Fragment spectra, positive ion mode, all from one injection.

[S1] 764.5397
strong (>30%): 89.060 [C4H9O2+] 133.086 [C6H13O3+]
medium (5-30%): 87.044 [C4H7O2+] 177.113 [C8H17O4+] 575.514
weak (<5%): 95.086 107.071 117.092 131.072 283.179 339.685 339.840 428.959 433.992
What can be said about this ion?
Tentative composition C36H78NO15+. It comes off at 4.0 min.
Possible structures for C36H74O15 [M+NH4]+ (probability): CCCCCCCCOCCOCCOCCOCCOCCOCCOCCOCCOCCOCCOCCOCCOCCOCCO (43%); something else (57%)

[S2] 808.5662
strong (>30%): 89.060 [C4H9O2+] 133.086 [C6H13O3+]
medium (5-30%): 87.045 [C4H7O2+] 117.092 [C6H13O2+] 177.114 [C11H15NO+•] 188.770 497.258 724.813
Identity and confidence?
Tentative composition C38H82NO16+. It comes off at 4.0 min.

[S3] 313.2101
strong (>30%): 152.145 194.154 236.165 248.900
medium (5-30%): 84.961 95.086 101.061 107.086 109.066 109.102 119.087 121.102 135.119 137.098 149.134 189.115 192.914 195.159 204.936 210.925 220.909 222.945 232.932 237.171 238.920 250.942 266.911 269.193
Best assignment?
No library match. Formula: undetermined. Low-mass fragments fit 109.102 C8H13+, 107.086 C8H11+, 101.061 C5H9O2+, 95.086 C7H11+. It comes off at 4.1 min.

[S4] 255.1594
strong (>30%): 195.138 [C12H19O2+]
medium (5-30%): 109.101 [C8H13+] 137.096 [C9H13O+] 139.076 [C8H11O2+] 149.133 [C11H17+] 151.148 [C11H19+] 167.143 [C11H19O+] 196.142 255.159 [C14H23O4+ precursor]
weak (<5%): 95.086 [C7H11+] 107.086 111.081 123.117 125.096 [C8H13O+] 135.081 153.091 175.149 191.143 193.159 232.928
What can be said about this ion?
Ion C14H23O4+, likely [M+H]+ of C14H22O4; structure open. It comes off at 4.2 min.

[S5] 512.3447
strong (>30%): 131.070 [C6H11O3+]
medium (5-30%): 103.075 [C5H11O2+] 115.076 [C6H11O2+] 117.092 132.075 189.112 [C9H17O4+]
weak (<5%): 247.157 447.347
Identity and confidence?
Tentative composition C24H50NO10+. It comes off at 4.0 min.

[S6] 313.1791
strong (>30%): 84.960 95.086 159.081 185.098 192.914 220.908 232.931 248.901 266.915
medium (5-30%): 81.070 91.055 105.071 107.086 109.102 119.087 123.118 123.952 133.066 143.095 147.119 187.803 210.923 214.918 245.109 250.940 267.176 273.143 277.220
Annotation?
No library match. Formula: undetermined. Low-mass fragments fit 123.118 C9H15+, 119.087 C9H11+, 109.102 C8H13+, 107.086 C8H11+, 105.071 C8H9+, 95.086 C7H11+, 91.055 C7H7+, 81.070 C6H9+. It comes off at 4.0 min.

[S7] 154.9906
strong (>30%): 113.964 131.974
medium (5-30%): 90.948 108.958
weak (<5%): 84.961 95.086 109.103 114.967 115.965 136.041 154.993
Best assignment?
Likely inorganic or metal-containing ion. It comes off at 4.0 min.

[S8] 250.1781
strong (>30%): 250.178 [C13H25NNaO2+ precursor]
medium (5-30%): 80.949 81.070 [C6H9+] 95.087 [C7H11+] 104.108 [C5H14NO+] 233.120
weak (<5%): 75.079 84.960 93.071 [C7H9+] 107.086 [C8H11+] 109.102 [C8H13+] 119.087 [C9H11+] 121.102 [C9H13+] 123.118 [C9H15+] 135.118 [C10H15+] 145.102 [C11H13+] 147.118 173.135 187.150 191.146 205.160 233.156
Which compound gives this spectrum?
[M+Na]+ of C13H25NO2; a weak lead is 13-aminotridec-8-enoic acid, NCCCCC=CCCCCCCC(=O)O or something close to it. This ion alone may not settle the call. It comes off at 4.1 min.

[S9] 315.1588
strong (>30%): 187.076 [C12H11O2+] 315.163 [C19H23O4+ precursor]
medium (5-30%): 81.071 [C6H9+] 188.079 199.077 213.094 227.143 [C16H19O+] 232.931 250.942 269.158
weak (<5%): 83.086 95.086 [C7H11+] 97.065 107.086 109.102 111.081 121.102 123.118 125.097 149.062 160.830 175.099 202.110 203.072 [C12H11O3+] 215.145 253.198 271.172 271.209
Best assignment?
[M+H]+ of C19H22O4; best candidate, uncertain: CC(=O)c1ccc2c(c1)C(=O)CC1C(C)(C(=O)O)CCCC21C. It comes off at 4.1 min.
Possible structures for C19H22O4 [M+H]+ (probability): CC(=O)c1ccc2c(c1)C(=O)CC1C(C)(C(=O)O)CCCC21C (51%); something else (49%)

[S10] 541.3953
strong (>30%): 117.091 [C6H13O2+]
medium (5-30%): 115.075 [C6H11O2+] 118.094 175.133 [C9H19O3+] 233.178 447.347
weak (<5%): 99.081 [C6H11O+] 101.096 176.139 448.351
Which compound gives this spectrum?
[M+H]+ of C27H56O10; best candidate, uncertain: PPG (9), CC(O)COC(C)COC(C)COC(C)COC(C)COC(C)COC(C)COC(C)COC(C)CO. It comes off at 4.1 min.
Possible structures for C27H56O10 [M+H]+ (probability): PPG (9), CC(O)COC(C)COC(C)COC(C)COC(C)COC(C)COC(C)COC(C)COC(C)CO (67%); something else (33%)

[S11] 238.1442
strong (>30%): 178.123 [C11H16NO+] 238.144 [C13H20NO3+ precursor]
medium (5-30%): 179.126
weak (<5%): 109.065 [C7H9O+] 136.112 [C9H14N+] 137.096
Annotation?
Ion C13H20NO3+, likely [M+H]+ of C13H19NO3; structure open. It comes off at 4.0 min.

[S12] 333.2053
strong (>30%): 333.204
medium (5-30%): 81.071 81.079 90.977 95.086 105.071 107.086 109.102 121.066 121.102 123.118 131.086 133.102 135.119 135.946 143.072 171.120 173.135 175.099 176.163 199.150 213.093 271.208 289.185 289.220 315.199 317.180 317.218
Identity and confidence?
Tentative composition C20H29O4+. It comes off at 4.1 min.

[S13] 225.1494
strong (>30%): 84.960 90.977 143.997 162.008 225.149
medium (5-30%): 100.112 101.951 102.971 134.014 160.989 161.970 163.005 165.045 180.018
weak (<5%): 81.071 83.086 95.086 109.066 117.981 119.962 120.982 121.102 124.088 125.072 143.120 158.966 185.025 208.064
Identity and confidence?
Tentative composition C13H21O3+. A better scan would help confirm this. Some main peaks are unassigned, so the spectrum may be mixed. It comes off at 4.2 min.

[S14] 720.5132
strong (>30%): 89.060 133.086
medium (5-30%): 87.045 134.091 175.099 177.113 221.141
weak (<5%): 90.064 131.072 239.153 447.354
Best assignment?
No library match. Formula: undetermined. Low-mass fragments fit 89.060 C4H9O2+, 87.045 C4H7O2+. It comes off at 4.0 min.

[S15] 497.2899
strong (>30%): 497.288 [C28H42NaO6+ precursor]
medium (5-30%): 97.066 [C6H9O+] 115.075 [C6H11O2+] 140.069 411.221
weak (<5%): 90.978 [C3NaO2+] 105.071 [C8H9+] 109.066 [C7H9O+] 109.102 [C8H13+] 117.092 [C6H13O2+] 119.087 [C9H11+] 135.082 147.118 [C11H15+] 151.077 159.119 167.866 239.147 260.148 282.918 340.245 375.235 [C26H31O2+] 478.778
Identity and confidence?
Tentative composition C28H42NaO6+. A better scan would help confirm this. It comes off at 4.1 min.
Possible structures for C28H42O6 [M+Na]+ (probability): COC(=O)C=C1CCC2C3CC(C)C4(O)CC5(CCC4(C)C3C(=O)CC12C)OCC(C)(C)CO5 (9%); C=C1CCC2C(C)(CC(O)C3OC3(C)C)C(O)CCC2(C)C1Cc1c(OC)oc(C)c(C)c1=O (4%); something else (87%)

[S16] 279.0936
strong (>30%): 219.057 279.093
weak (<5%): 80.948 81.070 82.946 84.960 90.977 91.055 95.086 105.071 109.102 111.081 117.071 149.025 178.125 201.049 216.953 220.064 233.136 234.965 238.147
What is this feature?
Tentative composition C18H16OP+. It comes off at 4.1 min.

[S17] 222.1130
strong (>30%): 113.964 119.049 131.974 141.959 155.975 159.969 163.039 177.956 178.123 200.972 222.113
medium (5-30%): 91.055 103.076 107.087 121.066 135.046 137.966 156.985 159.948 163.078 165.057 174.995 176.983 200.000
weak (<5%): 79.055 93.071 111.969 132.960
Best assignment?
Tentative composition C12H16NO3+. A better scan would help confirm this. Some main peaks are unassigned, so the spectrum may be mixed. It comes off at 4.1 min.

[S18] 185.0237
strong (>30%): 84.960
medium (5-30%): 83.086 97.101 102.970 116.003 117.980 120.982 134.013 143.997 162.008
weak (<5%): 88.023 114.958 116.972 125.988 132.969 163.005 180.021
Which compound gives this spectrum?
Reads as calcium adduct ion (CaC5H9N2O3+). It comes off at 4.1 min.

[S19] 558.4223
strong (>30%): 117.091 [C6H13O2+] 175.133 [C9H19O3+]
medium (5-30%): 115.075 [C6H11O2+] 118.094 233.175 [C12H25O4+] 447.347
weak (<5%): 99.080 [C6H11O+] 101.096 176.136 234.178 291.216 448.350 541.394
Identity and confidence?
[M+NH4]+ of C27H56O10; best candidate, uncertain: PPG (9), CC(O)COC(C)COC(C)COC(C)COC(C)COC(C)COC(C)COC(C)COC(C)CO. It comes off at 4.1 min.
Possible structures for C27H56O10 [M+NH4]+ (probability): PPG (9), CC(O)COC(C)COC(C)COC(C)COC(C)COC(C)COC(C)COC(C)COC(C)CO (67%); something else (33%)

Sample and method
Species: Zea mays
Acquired on: Q-Exactive
Study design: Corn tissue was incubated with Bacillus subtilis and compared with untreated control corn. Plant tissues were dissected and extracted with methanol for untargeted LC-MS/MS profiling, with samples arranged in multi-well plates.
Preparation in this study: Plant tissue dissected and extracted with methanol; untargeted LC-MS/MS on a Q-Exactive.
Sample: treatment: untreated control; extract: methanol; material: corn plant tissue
Project: Corn-Bacillus Interaction V
